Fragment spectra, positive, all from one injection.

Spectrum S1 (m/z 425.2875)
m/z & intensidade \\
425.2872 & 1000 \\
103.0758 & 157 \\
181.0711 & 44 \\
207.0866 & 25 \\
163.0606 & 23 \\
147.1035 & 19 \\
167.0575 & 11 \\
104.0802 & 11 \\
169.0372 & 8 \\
[M+Na]+ of C22H42O6; probably Span 40, CCCCCCCCCCCCCCCC(=O)OCC(O)C1OCC(O)C1O or a near isomer. A better scan would help confirm this. Confidence 0.74. Observed at 474 s.
Peak formulas, by exact mass: 103.0758: C5H11O2+ | 147.1035: C7H15O3+ | 163.0606: C6H11O5+ | 167.0575: C5H11O6+ | 181.0711: C6H13O6+ | 207.0866: C8H15O6+ | 425.2872: precursor
Candidates for C22H42O6 [M+Na]+, with the chance of each: Span 40, CCCCCCCCCCCCCCCC(=O)OCC(O)C1OCC(O)C1O (0.34) | none of these (0.66)

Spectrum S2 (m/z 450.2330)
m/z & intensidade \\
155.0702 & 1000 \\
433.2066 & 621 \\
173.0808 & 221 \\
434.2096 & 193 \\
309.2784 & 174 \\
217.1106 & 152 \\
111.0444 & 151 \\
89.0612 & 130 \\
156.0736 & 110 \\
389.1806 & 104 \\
[M+NH4]+ of C20H32O10, probably 1,4,7,14,17,20-hexaoxacyclohexacosane-8,13,21,26-tetrone, O=C1CCCCC(=O)OCCOCCOC(=O)CCCCC(=O)OCCOCCO1. Confidence 0.72. Observed at 479 s.
Peak formulas, by exact mass: 89.0612: C4H9O2+ | 111.0444: C6H7O2+ | 173.0808: C8H13O4+ | 389.1806: C18H29O9+ loss of C2H7NO | 433.2066: C20H33O10+ loss of NH3
Candidates for C20H32O10 [M+NH4]+, with the chance of each: 1,4,7,14,17,20-hexaoxacyclohexacosane-8,13,21,26-tetrone, O=C1CCCCC(=O)OCCOCCOC(=O)CCCCC(=O)OCCOCCO1 (0.72) | none of these (0.28)

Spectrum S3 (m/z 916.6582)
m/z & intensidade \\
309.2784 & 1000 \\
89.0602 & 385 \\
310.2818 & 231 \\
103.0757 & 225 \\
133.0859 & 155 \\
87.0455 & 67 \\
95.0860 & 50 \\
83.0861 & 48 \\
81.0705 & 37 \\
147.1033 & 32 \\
[M+NH4]+ of C46H90O16; probably CCCCCCCCC=CCCCCCCCC(=O)OCCOCCOCCOCCOCCOCCOCCOCCOCCOCCOCCOCCOCCOCCO or a near isomer. Confidence 0.73. Observed at 481 s.
Peak formulas, by exact mass: 83.0861: C6H11+ | 87.0455: C4H7O2+ | 89.0602: C4H9O2+ | 95.0860: C7H11+ | 103.0757: C5H11O2+ | 133.0859: C6H13O3+ | 309.2784: C20H37O2+
Candidates for C46H90O16 [M+NH4]+, with the chance of each: CCCCCCCCC=CCCCCCCCC(=O)OCCOCCOCCOCCOCCOCCOCCOCCOCCOCCOCCOCCOCCOCCO (0.73) | none of these (0.27)

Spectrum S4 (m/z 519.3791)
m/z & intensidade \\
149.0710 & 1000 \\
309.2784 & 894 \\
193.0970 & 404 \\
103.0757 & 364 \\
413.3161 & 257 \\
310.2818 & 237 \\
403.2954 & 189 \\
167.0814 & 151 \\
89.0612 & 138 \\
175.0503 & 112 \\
Small ions: 89.0612 C4H9O2+. Ranked ion formulas (unconfirmed): C30H51N2O5+, score 0.30. Observed at 482 s.

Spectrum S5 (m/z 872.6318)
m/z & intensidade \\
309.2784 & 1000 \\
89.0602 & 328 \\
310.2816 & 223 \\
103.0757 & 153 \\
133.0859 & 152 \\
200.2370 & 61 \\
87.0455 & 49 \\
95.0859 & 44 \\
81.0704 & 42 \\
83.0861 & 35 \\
C44H90NO15+; most likely C44H86O15 as [M+NH4]+. No structure assigned. Confidence 0.83. Observed at 483 s.
Peak formulas, by exact mass: 81.0704: C6H9+ | 87.0455: C4H7O2+ | 89.0602: C4H9O2+ | 95.0859: C7H11+ | 103.0757: C5H11O2+ | 133.0859: C6H13O3+ | 200.2370: C13H30N+ | 309.2784: C20H37O2+
Candidates for C44H86O15 [M+NH4]+, with the chance of each: CCCCCCCCC=CCCCCCCCC(=O)OCCOCCOCCOCCOCCOCCOCCOCCOCCOCCOCCOCCOCCO (in silico) (0.21) | none of these (0.79)

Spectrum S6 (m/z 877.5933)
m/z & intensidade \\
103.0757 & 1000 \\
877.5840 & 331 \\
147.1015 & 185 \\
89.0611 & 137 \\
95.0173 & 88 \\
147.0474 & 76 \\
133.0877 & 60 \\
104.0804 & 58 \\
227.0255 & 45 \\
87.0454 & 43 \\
C44H86NaO15+; most likely C44H86O15 as [M+Na]+. No structure assigned. Another ion of the same compound would help confirm this. Confidence 0.76. Observed at 484 s.
Peak formulas, by exact mass: 87.0454: C4H7O2+ | 89.0611: C4H9O2+ | 103.0757: C5H11O2+ | 133.0877: C6H13O3+ | 147.1015: C7H15O3+ | 877.5840: precursor

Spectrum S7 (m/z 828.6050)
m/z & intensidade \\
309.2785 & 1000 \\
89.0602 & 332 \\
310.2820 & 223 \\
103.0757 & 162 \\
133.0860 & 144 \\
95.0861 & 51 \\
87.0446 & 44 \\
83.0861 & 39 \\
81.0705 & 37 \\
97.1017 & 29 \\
[M+NH4]+ of C42H82O14; a weak lead is CCCCCCCCC=CCCCCCCCC(=O)OCCOCCOCCOCCOCCOCCOCCOCCOCCOCCOCCOCCO or something close to it. Confidence 0.67. Observed at 485 s.
Peak formulas, by exact mass: 87.0446: C4H7O2+ | 89.0602: C4H9O2+ | 95.0861: C7H11+ | 103.0757: C5H11O2+ | 133.0860: C6H13O3+ | 309.2785: C20H37O2+
Candidates for C42H82O14 [M+NH4]+, with the chance of each: CCCCCCCCC=CCCCCCCCC(=O)OCCOCCOCCOCCOCCOCCOCCOCCOCCOCCOCCOCCO (0.67) | none of these (0.33)

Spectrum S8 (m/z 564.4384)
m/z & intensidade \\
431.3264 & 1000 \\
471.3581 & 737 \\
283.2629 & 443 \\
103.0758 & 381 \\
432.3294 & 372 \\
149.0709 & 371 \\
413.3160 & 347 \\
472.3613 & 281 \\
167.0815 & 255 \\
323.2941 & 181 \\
Best ion formula, uncertain: C32H58N3O5+. Another ion of the same compound would help confirm this. Confidence 0.79. Observed at 487 s.
Peak formulas, by exact mass: 103.0758: C5H11O2+ | 149.0709: C8H9N2O+ | 167.0815: C8H11N2O2+ | 283.2629: C18H35O2+ | 323.2941: C21H39O2+ | 431.3264: C26H43N2O3+ | 471.3581: C29H47N2O3+ loss of C3H11NO2

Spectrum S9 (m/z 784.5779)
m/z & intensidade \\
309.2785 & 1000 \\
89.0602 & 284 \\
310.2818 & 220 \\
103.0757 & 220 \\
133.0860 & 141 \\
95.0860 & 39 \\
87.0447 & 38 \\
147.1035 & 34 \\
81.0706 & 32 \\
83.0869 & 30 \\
C40H82NO13+; most likely C40H78O13 as [M+NH4]+. No structure assigned. Confidence 0.80. Observed at 488 s.
Peak formulas, by exact mass: 89.0602: C4H9O2+ | 103.0757: C5H11O2+ | 133.0860: C6H13O3+ | 309.2785: C20H37O2+
Candidates for C40H78O13 [M+NH4]+, with the chance of each: CCCCCCCCC=CCCCCCCCC(=O)OCCOCCOCCOCCOCCOCCOCCOCCOCCOCCOCCO (in silico) (0.11) | none of these (0.89)

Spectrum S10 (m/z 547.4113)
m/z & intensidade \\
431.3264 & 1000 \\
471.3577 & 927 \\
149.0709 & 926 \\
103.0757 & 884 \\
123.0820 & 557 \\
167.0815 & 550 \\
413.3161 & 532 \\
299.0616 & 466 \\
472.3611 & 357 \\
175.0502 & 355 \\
Best ion formula, uncertain: C32H55N2O5+. Confidence 0.85. Observed at 489 s.
Peak formulas, by exact mass: 103.0757: C5H11O2+ | 123.0820: C8H11O+ | 149.0709: C8H9N2O+ | 167.0815: C8H11N2O2+ | 175.0502: C9H7N2O2+ | 413.3161: C26H41N2O2+ | 431.3264: C26H43N2O3+ | 471.3577: C29H47N2O3+ loss of C3H8O2

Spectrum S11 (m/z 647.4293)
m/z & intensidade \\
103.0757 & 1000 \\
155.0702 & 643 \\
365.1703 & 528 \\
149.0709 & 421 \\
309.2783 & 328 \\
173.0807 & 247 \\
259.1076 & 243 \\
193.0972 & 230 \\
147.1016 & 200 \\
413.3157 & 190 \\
No confident match or formula. Observed at 490 s.

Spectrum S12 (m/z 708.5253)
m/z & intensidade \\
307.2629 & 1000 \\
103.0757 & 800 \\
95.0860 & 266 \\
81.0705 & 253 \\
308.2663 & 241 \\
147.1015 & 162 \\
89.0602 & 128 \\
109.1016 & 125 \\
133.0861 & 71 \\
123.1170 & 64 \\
C37H74NO11+; most likely C37H70O11 as [M+NH4]+. No structure assigned. Confidence 0.86. Observed at 492 s.
Peak formulas, by exact mass: 81.0705: C6H9+ | 95.0860: C7H11+ | 103.0757: C5H11O2+ | 109.1016: C8H13+ | 123.1170: C9H15+ | 147.1015: C7H15O3+ | 307.2629: C20H35O2+
Candidates for C37H70O11 [M+NH4]+, with the chance of each: CCCCCC=CCC=CCCCCCCCC(=O)OCCOCCOCCOCCOCCOCCOCCOCCOCCOC (in silico) (0.14) | none of these (0.86)

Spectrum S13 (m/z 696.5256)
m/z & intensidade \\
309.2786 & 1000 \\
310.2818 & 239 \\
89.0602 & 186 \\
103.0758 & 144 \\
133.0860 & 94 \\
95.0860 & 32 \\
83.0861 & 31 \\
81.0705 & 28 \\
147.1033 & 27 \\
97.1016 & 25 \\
[M+NH4]+ of C36H70O11; a weak lead is CCCCCCCCC=CCCCCCCCC(=O)OCCOCCOCCOCCOCCOCCOCCOCCOCCO or something close to it. Likely class: Fatty Acyls. Confidence 0.65. Observed at 492 s.
Peak formulas, by exact mass: 89.0602: C4H9O2+ | 103.0758: C5H11O2+ | 133.0860: C6H13O3+ | 309.2786: C20H37O2+
Candidates for C36H70O11 [M+NH4]+, with the chance of each: CCCCCCCCC=CCCCCCCCC(=O)OCCOCCOCCOCCOCCOCCOCCOCCOCCO (0.65) | none of these (0.35)

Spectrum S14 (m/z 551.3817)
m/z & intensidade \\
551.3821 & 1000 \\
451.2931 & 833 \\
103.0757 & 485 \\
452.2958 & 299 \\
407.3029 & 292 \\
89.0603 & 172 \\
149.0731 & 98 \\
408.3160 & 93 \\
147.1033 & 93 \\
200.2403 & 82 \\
Best ion formula, uncertain: C32H52N2NaO4+. Another ion of the same compound would help confirm this. Confidence 0.70. Observed at 494 s.
Peak formulas, by exact mass: 103.0757: C5H11O2+ | 147.1033: C7H15O3+ | 149.0731: C8H9N2O+ | 551.3821: precursor

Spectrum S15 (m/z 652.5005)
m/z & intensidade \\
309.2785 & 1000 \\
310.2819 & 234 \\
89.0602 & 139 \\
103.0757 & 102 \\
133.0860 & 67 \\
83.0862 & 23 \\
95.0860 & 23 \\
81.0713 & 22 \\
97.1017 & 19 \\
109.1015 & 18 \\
[M+NH4]+ of C34H66O10; a weak lead is CCCCCCCCC=CCCCCCCCC(=O)OCCOCCOCCOCCOCCOCCOCCOCCO or something close to it. Confidence 0.58. Observed at 494 s.
Peak formulas, by exact mass: 103.0757: C5H11O2+ | 309.2785: C20H37O2+
Candidates for C34H66O10 [M+NH4]+, with the chance of each: CCCCCCCCC=CCCCCCCCC(=O)OCCOCCOCCOCCOCCOCCOCCOCCO (0.58) | none of these (0.42)

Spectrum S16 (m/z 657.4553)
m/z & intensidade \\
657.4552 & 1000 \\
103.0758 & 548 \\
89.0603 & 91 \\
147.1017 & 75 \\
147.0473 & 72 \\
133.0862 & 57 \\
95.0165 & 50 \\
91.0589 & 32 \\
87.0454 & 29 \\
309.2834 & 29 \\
Best ion formula, uncertain: C34H66NaO10+. Confidence 0.53. Observed at 495 s.
Peak formulas, by exact mass: 87.0454: C4H7O2+ | 103.0758: C5H11O2+ | 147.1017: C7H15O3+ | 309.2834: C20H37O2+ | 657.4552: precursor
Candidates for C34H66O10 [M+Na]+, with the chance of each: CCCCCCCCC=CCCCCCCCC(=O)OCCOCCOCCOCCOCCOCCOCCOCCO (0.14) | none of these (0.86)

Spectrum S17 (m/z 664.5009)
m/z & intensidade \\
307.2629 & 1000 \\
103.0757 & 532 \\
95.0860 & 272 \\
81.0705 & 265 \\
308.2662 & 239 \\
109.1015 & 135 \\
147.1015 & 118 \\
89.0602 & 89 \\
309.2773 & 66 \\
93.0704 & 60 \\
Best ion formula, uncertain: C35H70NO10+. Confidence 0.55. Observed at 495 s.
Peak formulas, by exact mass: 81.0705: C6H9+ | 93.0704: C7H9+ | 95.0860: C7H11+ | 103.0757: C5H11O2+ | 109.1015: C8H13+ | 147.1015: C7H15O3+ | 307.2629: C20H35O2+ | 309.2773: C20H37O2+
Candidates for C35H66O10 [M+NH4]+, with the chance of each: CCCCCC=CCC=CCCCCCCCC(=O)OCCOCCOCCOCCOCCOCCOCCOCCOC (in silico) (0.14) | none of these (0.86)

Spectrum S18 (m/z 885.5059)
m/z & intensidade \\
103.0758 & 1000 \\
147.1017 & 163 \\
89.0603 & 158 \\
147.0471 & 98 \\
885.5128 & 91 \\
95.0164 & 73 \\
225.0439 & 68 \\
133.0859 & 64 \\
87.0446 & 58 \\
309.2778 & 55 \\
Small ions: 89.0603 C4H9O2+, 87.0446 C4H7O2+. Observed at 495 s.

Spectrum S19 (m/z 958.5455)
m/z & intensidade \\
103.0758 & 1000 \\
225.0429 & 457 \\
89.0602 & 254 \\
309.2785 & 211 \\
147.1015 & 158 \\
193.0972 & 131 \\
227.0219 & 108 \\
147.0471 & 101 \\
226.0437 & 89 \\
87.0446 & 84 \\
Small ions: 89.0602 C4H9O2+, 87.0446 C4H7O2+. Observed at 497 s.

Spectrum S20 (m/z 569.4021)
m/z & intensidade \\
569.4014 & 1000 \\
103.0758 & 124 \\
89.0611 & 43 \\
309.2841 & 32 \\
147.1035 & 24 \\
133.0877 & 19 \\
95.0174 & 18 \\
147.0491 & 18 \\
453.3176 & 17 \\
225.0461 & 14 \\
C30H58NaO8+; most likely C30H58O8 as [M+Na]+. No structure assigned. Another ion of the same compound would help confirm this. Confidence 0.90. Observed at 497 s.
Peak formulas, by exact mass: 103.0758: C5H11O2+ | 147.1035: C7H15O3+ | 453.3176: C24H46NaO6+ | 569.4014: precursor

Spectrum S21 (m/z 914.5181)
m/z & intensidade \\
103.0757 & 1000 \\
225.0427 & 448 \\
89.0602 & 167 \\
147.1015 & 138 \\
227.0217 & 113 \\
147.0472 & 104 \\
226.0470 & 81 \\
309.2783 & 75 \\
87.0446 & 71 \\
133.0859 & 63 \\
Small ions: 89.0602 C4H9O2+, 87.0446 C4H7O2+. Observed at 499 s.

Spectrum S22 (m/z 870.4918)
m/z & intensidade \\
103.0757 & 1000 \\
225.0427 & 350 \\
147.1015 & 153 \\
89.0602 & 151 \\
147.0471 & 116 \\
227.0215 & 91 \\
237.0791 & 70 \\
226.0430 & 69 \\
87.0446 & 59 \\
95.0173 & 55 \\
Small ions: 89.0602 C4H9O2+, 87.0446 C4H7O2+. Observed at 500 s.

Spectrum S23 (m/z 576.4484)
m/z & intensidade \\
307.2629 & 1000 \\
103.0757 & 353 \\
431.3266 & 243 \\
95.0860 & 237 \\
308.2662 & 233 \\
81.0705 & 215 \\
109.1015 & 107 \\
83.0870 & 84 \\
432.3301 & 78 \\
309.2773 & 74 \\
Small ions: 83.0870 C6H11+. Observed at 502 s.

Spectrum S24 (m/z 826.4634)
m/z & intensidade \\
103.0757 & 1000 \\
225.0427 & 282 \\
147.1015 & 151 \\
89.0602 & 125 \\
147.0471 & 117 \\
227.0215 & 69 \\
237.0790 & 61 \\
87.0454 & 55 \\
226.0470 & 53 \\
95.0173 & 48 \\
Small ions: 89.0602 C4H9O2+, 87.0454 C4H7O2+. Observed at 502 s.

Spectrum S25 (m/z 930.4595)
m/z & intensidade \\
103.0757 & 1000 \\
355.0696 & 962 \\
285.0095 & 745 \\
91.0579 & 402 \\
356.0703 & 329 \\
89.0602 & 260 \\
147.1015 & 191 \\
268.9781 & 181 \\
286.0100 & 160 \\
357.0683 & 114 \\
Small ions: 89.0602 C4H9O2+. Observed at 503 s.

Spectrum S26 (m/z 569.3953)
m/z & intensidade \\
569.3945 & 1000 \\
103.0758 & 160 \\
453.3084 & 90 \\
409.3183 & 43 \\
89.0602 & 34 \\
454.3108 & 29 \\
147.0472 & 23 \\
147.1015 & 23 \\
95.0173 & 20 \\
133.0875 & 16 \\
Best ion formula, uncertain: C32H54N2NaO5+. Another ion of the same compound would help confirm this. Confidence 0.83. Observed at 504 s.
Peak formulas, by exact mass: 103.0758: C5H11O2+ | 147.1015: C7H15O3+ | 453.3084: C26H42N2NaO3+ | 569.3945: precursor

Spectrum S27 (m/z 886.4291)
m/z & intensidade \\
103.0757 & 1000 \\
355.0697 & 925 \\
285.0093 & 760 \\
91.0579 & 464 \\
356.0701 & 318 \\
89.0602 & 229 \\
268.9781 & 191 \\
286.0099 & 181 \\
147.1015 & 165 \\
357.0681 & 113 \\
Small ions: 89.0602 C4H9O2+. Observed at 506 s.

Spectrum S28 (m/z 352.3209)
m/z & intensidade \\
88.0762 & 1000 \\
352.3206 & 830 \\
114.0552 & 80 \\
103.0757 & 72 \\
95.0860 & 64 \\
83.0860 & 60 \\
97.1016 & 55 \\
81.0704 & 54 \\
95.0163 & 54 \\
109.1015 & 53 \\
[M+H]+ of C22H41NO2; a weak lead is 1-morpholin-4-yloctadec-9-en-1-one, CCCCCCCCC=CCCCCCCCC(=O)N1CCOCC1 or something close to it. Confidence 0.53. Observed at 507 s.
Peak formulas, by exact mass: 81.0704: C6H9+ | 83.0860: C6H11+ | 88.0762: C4H10NO+ | 95.0860: C7H11+ | 97.1016: C7H13+ | 103.0757: C5H11O2+ | 109.1015: C8H13+ | 114.0552: C5H8NO2+ | 352.3206: precursor
Candidates for C22H41NO2 [M+H]+, with the chance of each: 1-morpholin-4-yloctadec-9-en-1-one, CCCCCCCCC=CCCCCCCCC(=O)N1CCOCC1 (0.53) | none of these (0.47)

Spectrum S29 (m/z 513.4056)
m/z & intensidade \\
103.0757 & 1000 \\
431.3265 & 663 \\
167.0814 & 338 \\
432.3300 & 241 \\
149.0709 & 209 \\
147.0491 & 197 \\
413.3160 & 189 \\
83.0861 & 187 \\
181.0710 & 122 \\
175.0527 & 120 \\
Best ion formula, uncertain: C32H53N2O3+. Confidence 0.60. Observed at 513 s.
Peak formulas, by exact mass: 83.0861: C6H11+ | 103.0757: C5H11O2+ | 149.0709: C8H9N2O+ | 167.0814: C8H11N2O2+ | 413.3160: C26H41N2O2+ | 431.3265: C26H43N2O3+ loss of C6H10

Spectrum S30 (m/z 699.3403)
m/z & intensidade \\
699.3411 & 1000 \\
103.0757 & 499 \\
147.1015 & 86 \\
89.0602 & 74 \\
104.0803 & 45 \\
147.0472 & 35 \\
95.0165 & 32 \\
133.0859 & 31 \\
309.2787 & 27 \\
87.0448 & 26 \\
Small ions: 89.0602 C4H9O2+, 87.0448 C4H7O2+. Ranked ion formulas (unconfirmed): C40H51N4O3S2+, score 0.24. Observed at 514 s.

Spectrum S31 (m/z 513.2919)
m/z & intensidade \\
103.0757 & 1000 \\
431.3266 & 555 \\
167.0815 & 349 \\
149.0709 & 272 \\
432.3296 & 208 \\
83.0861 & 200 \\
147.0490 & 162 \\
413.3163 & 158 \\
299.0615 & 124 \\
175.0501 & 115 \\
Small ions: 83.0861 C6H11+. Observed at 515 s.

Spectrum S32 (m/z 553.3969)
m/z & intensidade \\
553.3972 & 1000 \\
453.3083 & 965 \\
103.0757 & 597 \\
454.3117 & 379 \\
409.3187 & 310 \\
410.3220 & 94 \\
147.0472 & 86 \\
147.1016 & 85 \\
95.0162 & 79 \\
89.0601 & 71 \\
C32H54N2NaO4+; most likely C32H54N2O4 as [M+Na]+. No structure assigned. Another ion of the same compound would help confirm this. Confidence 0.84. Observed at 516 s.
Peak formulas, by exact mass: 103.0757: C5H11O2+ | 147.1016: C7H15O3+ | 453.3083: C26H42N2NaO3+ | 553.3972: precursor

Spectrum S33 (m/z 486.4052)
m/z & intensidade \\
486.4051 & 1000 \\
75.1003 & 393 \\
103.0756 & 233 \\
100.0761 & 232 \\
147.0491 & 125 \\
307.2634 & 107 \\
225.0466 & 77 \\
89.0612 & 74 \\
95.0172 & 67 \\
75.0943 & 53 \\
Small ions: 89.0612 C4H9O2+. Observed at 517 s.

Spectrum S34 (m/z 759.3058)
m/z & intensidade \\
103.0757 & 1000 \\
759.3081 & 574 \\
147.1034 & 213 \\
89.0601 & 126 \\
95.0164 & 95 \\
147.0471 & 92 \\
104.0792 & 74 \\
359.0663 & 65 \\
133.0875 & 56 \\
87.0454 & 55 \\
Small ions: 89.0601 C4H9O2+, 87.0454 C4H7O2+. Observed at 517 s.

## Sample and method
Organism: Homo sapiens
Mass spectrometer: Q Exactive
Preparation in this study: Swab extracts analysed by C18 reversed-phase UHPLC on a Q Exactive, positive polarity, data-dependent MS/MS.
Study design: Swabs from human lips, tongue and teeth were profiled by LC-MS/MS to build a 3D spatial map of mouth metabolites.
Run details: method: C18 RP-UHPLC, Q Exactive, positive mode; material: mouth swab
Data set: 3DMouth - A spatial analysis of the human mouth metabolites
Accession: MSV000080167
